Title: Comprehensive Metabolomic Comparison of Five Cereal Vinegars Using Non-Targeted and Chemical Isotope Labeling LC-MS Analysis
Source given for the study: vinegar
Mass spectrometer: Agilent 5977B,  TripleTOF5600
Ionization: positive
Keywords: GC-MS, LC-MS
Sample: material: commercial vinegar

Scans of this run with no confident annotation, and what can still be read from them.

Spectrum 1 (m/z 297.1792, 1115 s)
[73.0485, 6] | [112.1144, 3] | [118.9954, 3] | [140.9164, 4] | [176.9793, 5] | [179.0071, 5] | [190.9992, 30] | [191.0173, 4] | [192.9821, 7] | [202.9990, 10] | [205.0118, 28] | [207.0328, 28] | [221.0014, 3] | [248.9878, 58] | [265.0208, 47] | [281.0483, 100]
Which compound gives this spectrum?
Likely siloxane background ion. (p = 0.95)

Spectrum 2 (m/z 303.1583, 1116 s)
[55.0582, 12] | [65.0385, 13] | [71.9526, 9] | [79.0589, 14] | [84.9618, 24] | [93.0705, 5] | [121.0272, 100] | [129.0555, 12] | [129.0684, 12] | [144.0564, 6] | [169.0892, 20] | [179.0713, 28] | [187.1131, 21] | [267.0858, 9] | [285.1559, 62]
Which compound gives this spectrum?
Ion formula probably C18H23O4+.

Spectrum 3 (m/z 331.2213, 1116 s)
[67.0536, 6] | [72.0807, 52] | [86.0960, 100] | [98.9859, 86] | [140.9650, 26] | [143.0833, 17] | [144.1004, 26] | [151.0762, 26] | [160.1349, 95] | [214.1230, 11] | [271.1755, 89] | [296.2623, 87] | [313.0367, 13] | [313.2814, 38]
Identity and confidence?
Small ions: 86.0960 C5H12N+, 72.0807 C4H10N+. Commonly read as 86.0960 (leucine or isoleucine immonium), though other structures fit.

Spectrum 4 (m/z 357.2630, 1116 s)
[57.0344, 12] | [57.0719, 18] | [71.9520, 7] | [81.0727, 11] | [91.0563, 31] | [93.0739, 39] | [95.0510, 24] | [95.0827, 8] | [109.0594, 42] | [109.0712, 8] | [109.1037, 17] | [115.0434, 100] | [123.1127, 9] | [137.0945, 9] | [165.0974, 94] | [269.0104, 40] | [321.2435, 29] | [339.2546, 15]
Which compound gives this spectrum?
Ion formula probably C20H37O5+. A better scan would help confirm this.

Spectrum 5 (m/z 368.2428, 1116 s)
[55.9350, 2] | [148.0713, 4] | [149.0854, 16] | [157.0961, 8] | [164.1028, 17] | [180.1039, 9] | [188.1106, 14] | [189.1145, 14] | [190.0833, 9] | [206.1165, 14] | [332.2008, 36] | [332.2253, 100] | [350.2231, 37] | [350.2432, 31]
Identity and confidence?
Ion formula probably C20H34NO5+. A better scan would help confirm this.

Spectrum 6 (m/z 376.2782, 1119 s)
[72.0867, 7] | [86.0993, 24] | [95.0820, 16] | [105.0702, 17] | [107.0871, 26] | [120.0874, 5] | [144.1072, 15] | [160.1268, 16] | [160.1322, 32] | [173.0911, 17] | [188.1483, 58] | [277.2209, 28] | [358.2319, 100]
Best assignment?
Ion formula probably C20H39O6+. The selected precursor is its M+1 isotope peak.

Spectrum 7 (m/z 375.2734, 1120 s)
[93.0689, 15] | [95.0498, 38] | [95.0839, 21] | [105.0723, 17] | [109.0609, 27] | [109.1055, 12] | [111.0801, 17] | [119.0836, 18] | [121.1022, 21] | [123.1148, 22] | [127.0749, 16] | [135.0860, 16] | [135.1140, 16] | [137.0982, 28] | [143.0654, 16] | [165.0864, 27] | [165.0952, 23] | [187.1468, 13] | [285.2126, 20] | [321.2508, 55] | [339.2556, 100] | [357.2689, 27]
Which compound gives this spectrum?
Composition C20H39O6+; not identified further. Some main peaks are unassigned, so the spectrum may be mixed.

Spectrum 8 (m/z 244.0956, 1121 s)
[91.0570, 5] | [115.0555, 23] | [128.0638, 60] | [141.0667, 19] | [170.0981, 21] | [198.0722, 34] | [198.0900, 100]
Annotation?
Ion formula probably C14H14NO3+.
